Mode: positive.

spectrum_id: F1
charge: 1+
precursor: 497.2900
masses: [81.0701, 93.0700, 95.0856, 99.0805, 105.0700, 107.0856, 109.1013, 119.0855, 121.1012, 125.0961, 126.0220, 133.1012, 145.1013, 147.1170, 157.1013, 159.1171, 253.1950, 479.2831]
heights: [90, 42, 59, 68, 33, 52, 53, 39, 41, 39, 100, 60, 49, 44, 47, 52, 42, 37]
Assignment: By mass alone: 159.1171 C12H15+, 157.1013 C12H13+, 147.1170 C11H15+, 145.1013 C11H13+, 133.1012 C10H13+, 119.0855 C9H11+, 109.1013 C8H13+, 107.0856 C8H11+, 105.0700 C8H9+, 95.0856 C7H11+, 93.0700 C7H9+, 81.0701 C6H9+. No formula scored well. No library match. Retention time: 2.9 min.

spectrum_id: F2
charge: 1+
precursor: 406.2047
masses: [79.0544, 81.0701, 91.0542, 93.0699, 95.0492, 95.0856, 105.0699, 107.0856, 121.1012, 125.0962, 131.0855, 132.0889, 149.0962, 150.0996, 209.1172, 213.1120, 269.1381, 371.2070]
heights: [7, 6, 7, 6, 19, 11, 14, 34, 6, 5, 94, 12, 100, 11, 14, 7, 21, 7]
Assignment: Best ion formula, uncertain: C18H32NO9+. This scan alone may not settle the call. Retention time: 2.9 min.
Peak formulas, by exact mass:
79.0544 = C6H7+
81.0701 = C6H9+
91.0542 = C7H7+
93.0699 = C7H9+
95.0492 = C6H7O+
95.0856 = C7H11+
105.0699 = C8H9+
107.0856 = C8H11+
125.0962 = C8H13O+
131.0855 = C10H11+
149.0962 = C10H13O+
209.1172 = C12H17O3+
213.1120 = C11H17O4+
269.1381 = C14H21O5+

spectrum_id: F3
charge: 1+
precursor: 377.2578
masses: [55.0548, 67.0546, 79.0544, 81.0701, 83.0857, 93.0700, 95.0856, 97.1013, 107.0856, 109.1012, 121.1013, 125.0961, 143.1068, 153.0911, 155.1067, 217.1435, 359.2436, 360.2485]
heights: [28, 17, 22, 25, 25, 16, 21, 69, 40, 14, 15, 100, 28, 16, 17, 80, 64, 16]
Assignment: By mass alone: 109.1012 C8H13+, 107.0856 C8H11+, 97.1013 C7H13+, 95.0856 C7H11+, 93.0700 C7H9+, 83.0857 C6H11+, 81.0701 C6H9+, 79.0544 C6H7+, 67.0546 C5H7+, 55.0548 C4H7+. No formula scored well. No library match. Retention time: 2.9 min.

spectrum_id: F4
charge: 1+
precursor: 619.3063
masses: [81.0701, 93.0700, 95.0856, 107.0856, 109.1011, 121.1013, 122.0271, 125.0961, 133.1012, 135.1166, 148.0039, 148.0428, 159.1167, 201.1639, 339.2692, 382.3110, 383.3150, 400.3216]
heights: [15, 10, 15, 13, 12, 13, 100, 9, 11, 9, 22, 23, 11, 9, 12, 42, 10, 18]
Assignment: By mass alone: 159.1167 C12H15+, 135.1166 C10H15+, 133.1012 C10H13+, 109.1011 C8H13+, 107.0856 C8H11+, 95.0856 C7H11+, 93.0700 C7H9+, 81.0701 C6H9+. No formula scored well. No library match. Retention time: 2.9 min.

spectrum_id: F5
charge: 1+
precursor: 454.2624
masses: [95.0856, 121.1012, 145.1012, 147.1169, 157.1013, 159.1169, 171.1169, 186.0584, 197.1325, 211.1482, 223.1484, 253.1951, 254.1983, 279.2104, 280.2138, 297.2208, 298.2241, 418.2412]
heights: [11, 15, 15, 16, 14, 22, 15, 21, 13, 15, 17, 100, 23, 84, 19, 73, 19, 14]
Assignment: Ion C24H40NO5S+, likely [M+H]+ of C24H39NO5S; structure open. Retention time: 2.9 min.
Peak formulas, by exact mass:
95.0856 = C7H11+
145.1012 = C11H13+
147.1169 = C11H15+
157.1013 = C12H13+
159.1169 = C12H15+
171.1169 = C13H15+
186.0584 = C8H12NO2S+
197.1325 = C15H17+
211.1482 = C16H19+
223.1484 = C17H19+
253.1951 = C19H25+
279.2104 = C21H27+
297.2208 = C21H29O+
418.2412 = C24H36NO3S+

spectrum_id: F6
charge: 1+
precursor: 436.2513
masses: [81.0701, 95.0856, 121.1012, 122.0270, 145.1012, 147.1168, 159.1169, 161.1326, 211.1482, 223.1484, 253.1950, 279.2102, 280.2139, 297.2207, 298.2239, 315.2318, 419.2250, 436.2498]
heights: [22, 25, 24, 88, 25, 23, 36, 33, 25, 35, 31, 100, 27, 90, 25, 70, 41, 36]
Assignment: Tentatively CC(=O)C1C(SCC(N)C(=O)O)CC2C3CC=C4CC(O)CCC4(C)C3CCC21C (C24H37NO4S, [M+H]+). Retention time: 2.9 min.
Candidates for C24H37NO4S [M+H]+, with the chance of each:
CC(=O)C1C(SCC(N)C(=O)O)CC2C3CC=C4CC(O)CCC4(C)C3CCC21C 0.53
something else 0.47
Peak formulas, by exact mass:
81.0701 = C6H9+
95.0856 = C7H11+
122.0270 = C3H8NO2S+
145.1012 = C11H13+
147.1168 = C11H15+
159.1169 = C12H15+
161.1326 = C12H17+
211.1482 = C16H19+
223.1484 = C17H19+
253.1950 = C19H25+
279.2102 = C21H27+
297.2207 = C21H29O+
315.2318 = C21H31O2+
419.2250 = C24H35O4S+
436.2498 = precursor

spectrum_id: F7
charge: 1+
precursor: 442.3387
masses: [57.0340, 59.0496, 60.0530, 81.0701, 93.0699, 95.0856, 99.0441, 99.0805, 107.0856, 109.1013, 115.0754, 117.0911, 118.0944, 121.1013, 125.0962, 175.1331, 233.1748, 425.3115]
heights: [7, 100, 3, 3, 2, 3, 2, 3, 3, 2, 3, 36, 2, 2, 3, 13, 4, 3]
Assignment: [M+NH4]+ of C21H44O8, probably PPG (7), CC(O)COC(C)COC(C)COC(C)COC(C)COC(C)COC(C)CO. Retention time: 2.9 min.
Candidates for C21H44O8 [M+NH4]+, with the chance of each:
PPG (7), CC(O)COC(C)COC(C)COC(C)COC(C)COC(C)COC(C)CO 0.71
CC(O)COCC(C)OCC(C)OCC(C)OCC(C)OCC(C)OCC(C)O 0.05
something else 0.24
Peak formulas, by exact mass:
57.0340 = C3H5O+
59.0496 = C3H7O+
117.0911 = C6H13O2+
175.1331 = C9H19O3+

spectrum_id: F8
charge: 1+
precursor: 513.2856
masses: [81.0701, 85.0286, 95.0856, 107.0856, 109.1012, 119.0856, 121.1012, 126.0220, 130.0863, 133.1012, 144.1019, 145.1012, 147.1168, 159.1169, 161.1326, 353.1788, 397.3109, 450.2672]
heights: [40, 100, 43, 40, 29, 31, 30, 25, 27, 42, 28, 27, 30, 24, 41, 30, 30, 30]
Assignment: By mass alone: 161.1326 C12H17+, 159.1169 C12H15+, 147.1168 C11H15+, 145.1012 C11H13+, 133.1012 C10H13+, 119.0856 C9H11+, 109.1012 C8H13+, 107.0856 C8H11+, 95.0856 C7H11+, 85.0286 C4H5O2+, 81.0701 C6H9+. No formula scored well. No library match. Retention time: 2.9 min.

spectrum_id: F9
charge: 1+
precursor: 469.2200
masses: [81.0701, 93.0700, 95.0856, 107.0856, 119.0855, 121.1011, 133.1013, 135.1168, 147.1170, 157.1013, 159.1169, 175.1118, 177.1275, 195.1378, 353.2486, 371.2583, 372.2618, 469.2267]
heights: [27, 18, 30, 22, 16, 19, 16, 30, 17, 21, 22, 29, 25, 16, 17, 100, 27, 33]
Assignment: By mass alone: 159.1169 C12H15+, 157.1013 C12H13+, 147.1170 C11H15+, 135.1168 C10H15+, 133.1013 C10H13+, 119.0855 C9H11+, 107.0856 C8H11+, 95.0856 C7H11+, 93.0700 C7H9+, 81.0701 C6H9+. No formula scored well. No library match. Retention time: 2.9 min.

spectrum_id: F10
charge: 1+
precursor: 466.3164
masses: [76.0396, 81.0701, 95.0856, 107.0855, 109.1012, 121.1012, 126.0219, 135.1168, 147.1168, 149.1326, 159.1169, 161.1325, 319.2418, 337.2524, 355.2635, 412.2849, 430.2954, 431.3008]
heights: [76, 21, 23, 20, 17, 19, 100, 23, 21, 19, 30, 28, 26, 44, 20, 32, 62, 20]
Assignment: Tentatively glycohyocholic acid, CC(CCC(=O)NCC(=O)O)C1CCC2C3C(O)C(O)C4CC(O)CCC4(C)C3CCC12C (C26H43NO6, [M+H]+). Likely class: Steroids and steroid derivatives. Retention time: 2.9 min.
Candidates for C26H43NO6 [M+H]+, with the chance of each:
glycohyocholic acid, CC(CCC(=O)NCC(=O)O)C1CCC2C3C(O)C(O)C4CC(O)CCC4(C)C3CCC12C 0.65
something else 0.35
Peak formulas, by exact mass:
76.0396 = C2H6NO2+
81.0701 = C6H9+
95.0856 = C7H11+
107.0855 = C8H11+
109.1012 = C8H13+
135.1168 = C10H15+
147.1168 = C11H15+
149.1326 = C11H17+
159.1169 = C12H15+
161.1325 = C12H17+
319.2418 = C24H31+
337.2524 = C24H33O+
355.2635 = C24H35O2+
412.2849 = C26H38NO3+
430.2954 = C26H40NO4+

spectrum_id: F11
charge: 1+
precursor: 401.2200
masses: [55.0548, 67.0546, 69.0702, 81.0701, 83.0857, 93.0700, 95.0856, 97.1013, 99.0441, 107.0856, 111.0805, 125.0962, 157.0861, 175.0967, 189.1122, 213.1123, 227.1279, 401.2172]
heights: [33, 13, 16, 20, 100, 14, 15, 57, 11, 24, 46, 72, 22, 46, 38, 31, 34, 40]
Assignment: Best ion formula, uncertain: C20H33O8+. Retention time: 2.9 min.
Peak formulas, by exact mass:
55.0548 = C4H7+
67.0546 = C5H7+
69.0702 = C5H9+
81.0701 = C6H9+
83.0857 = C6H11+
93.0700 = C7H9+
95.0856 = C7H11+
97.1013 = C7H13+
99.0441 = C5H7O2+
107.0856 = C8H11+
111.0805 = C7H11O+
125.0962 = C8H13O+
157.0861 = C8H13O3+
175.0967 = C8H15O4+
189.1122 = C9H17O4+
213.1123 = C11H17O4+
227.1279 = C12H19O4+
401.2172 = precursor

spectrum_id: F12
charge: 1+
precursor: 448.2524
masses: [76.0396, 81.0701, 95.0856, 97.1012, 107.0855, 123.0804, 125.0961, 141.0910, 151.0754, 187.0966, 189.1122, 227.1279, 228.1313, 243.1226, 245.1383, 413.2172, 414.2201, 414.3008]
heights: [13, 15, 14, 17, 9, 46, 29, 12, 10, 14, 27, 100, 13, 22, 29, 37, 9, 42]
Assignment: Best ion formula, uncertain: C21H38NO9+. Retention time: 2.9 min.
Peak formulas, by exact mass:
81.0701 = C6H9+
95.0856 = C7H11+
97.1012 = C7H13+
107.0855 = C8H11+
123.0804 = C8H11O+
125.0961 = C8H13O+
141.0910 = C8H13O2+
151.0754 = C9H11O2+
187.0966 = C9H15O4+
189.1122 = C9H17O4+
227.1279 = C12H19O4+
243.1226 = C12H19O5+
245.1383 = C12H21O5+
413.2172 = C21H33O8+

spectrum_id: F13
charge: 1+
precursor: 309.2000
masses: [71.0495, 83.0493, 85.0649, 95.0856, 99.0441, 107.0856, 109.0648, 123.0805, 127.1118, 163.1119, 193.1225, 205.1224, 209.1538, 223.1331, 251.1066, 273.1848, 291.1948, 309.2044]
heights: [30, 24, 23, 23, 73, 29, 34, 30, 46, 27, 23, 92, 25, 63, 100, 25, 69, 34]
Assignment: By mass alone: 107.0856 C8H11+, 95.0856 C7H11+, 71.0495 C4H7O+. No formula scored well. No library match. Retention time: 2.9 min.

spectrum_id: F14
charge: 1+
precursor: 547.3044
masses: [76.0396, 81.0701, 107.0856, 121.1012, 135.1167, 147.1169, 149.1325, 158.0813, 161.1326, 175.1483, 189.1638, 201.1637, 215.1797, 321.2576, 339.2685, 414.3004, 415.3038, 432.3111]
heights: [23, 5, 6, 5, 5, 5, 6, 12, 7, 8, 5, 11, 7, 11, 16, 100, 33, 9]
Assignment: Ion formula C26H47N2O8S+; adduct and structure open. Retention time: 2.9 min.

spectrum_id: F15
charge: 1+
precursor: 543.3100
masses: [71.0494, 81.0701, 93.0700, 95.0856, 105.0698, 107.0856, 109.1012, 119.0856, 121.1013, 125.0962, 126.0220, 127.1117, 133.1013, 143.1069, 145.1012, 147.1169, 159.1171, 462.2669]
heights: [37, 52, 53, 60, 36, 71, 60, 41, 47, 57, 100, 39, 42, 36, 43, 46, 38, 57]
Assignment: By mass alone: 159.1171 C12H15+, 147.1169 C11H15+, 145.1012 C11H13+, 143.1069 C8H15O2+, 133.1013 C10H13+, 119.0856 C9H11+, 109.1012 C8H13+, 107.0856 C8H11+, 105.0698 C8H9+, 95.0856 C7H11+, 93.0700 C7H9+, 81.0701 C6H9+, 71.0494 C4H7O+. Tentative formulas, best first: C27H47N2O7S+ (score 0.36, explains 100%). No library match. Retention time: 3.0 min.

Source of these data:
Species: Homo sapiens
MS platform: Q Exactive
Extract: ethanol-water (9:1)
Method: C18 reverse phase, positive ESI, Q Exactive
Material: feces
Tags: SEED, untargeted metabolomics, fecal
